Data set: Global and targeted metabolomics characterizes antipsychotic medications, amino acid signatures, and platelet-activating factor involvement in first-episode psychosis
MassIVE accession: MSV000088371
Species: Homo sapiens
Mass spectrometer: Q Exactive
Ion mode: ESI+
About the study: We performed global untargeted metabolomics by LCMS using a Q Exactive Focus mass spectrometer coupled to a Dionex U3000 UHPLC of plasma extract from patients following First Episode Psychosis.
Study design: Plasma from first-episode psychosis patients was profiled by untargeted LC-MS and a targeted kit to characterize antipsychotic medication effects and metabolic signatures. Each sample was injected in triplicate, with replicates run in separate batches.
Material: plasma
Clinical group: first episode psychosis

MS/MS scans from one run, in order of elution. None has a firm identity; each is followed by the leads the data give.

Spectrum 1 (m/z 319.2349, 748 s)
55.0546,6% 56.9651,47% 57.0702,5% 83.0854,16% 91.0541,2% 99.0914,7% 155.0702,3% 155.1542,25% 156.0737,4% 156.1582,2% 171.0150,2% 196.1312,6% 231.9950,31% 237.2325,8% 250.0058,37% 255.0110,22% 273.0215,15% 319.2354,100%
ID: Low-mass fragments fit 155.1542 C9H19N2+, 99.0914 C5H11N2+, 83.0854 C6H11+, 57.0702 C4H9+, 55.0546 C4H7+. Formula: undetermined. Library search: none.

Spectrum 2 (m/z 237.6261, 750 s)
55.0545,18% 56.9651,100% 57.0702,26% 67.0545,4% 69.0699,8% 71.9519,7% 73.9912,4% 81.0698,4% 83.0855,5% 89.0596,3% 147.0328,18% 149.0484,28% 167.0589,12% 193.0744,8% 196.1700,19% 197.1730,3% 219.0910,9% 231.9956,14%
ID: Formula: undetermined. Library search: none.

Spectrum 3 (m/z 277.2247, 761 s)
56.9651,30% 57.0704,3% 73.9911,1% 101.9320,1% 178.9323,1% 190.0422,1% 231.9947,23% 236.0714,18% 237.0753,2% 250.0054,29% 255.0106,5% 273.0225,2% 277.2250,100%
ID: The ion is C15H30N2NaO+. This ion alone may not settle the call. Some main peaks are unassigned, so the spectrum may be mixed.

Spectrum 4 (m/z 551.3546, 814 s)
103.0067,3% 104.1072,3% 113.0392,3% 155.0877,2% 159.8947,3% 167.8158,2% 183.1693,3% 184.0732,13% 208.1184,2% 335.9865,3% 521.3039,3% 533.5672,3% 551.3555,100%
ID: Low-mass fragments fit 113.0392 C9H5+, 104.1072 C5H14NO+. Formula: undetermined. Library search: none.

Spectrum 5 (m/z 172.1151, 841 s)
51.0448,4% 52.9965,4% 53.0026,9% 55.0546,57% [C4H7+ (loss of C5H11NS)] 57.0701,88% [C4H9+ (loss of C5H9NS)] 59.9904,39% [CH2NS+ (loss of C8H16)] 69.0700,6% [C5H9+ (loss of C4H9NS)] 72.0444,100% 83.0854,8% [C6H11+ (loss of C3H7NS)] 89.0707,51% 116.0527,23% [C5H10NS+ (loss of C4H8)]
ID: Ion C9H18NS+, likely [M+H]+ of C9H17NS; structure open.
Structure candidates for C9H17NS [M+H]+, most likely first: CC(C)CCCCCN=C=S (in silico) (15%) | 1-isothiocyanato-2,4,4-trimethylpentane, CC(CN=C=S)CC(C)(C)C (9%) | 2-isothiocyanato-2,4,4-trimethylpentane, CC(C)(C)CC(C)(C)N=C=S (7%) | not listed (69%)

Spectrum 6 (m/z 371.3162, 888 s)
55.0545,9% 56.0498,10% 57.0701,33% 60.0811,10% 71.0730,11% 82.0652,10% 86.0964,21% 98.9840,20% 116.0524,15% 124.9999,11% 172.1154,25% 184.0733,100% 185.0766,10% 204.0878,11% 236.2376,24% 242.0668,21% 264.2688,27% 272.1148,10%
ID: Low-mass fragments fit 86.0964 C5H12N+, 82.0652 C5H8N+, 60.0811 C3H10N+, 57.0701 C4H9+, 56.0498 C3H6N+, 55.0545 C4H7+. Formula: undetermined. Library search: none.

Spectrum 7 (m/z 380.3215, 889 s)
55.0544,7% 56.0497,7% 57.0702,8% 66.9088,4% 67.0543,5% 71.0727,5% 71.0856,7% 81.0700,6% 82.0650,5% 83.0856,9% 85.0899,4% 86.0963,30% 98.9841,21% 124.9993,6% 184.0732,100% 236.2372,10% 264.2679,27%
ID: Low-mass fragments fit 86.0963 C5H12N+, 83.0856 C6H11+, 82.0650 C5H8N+, 81.0700 C6H9+, 71.0856 C5H11+, 67.0543 C5H7+, 57.0702 C4H9+, 56.0497 C3H6N+, 55.0544 C4H7+. Formula: undetermined. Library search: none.
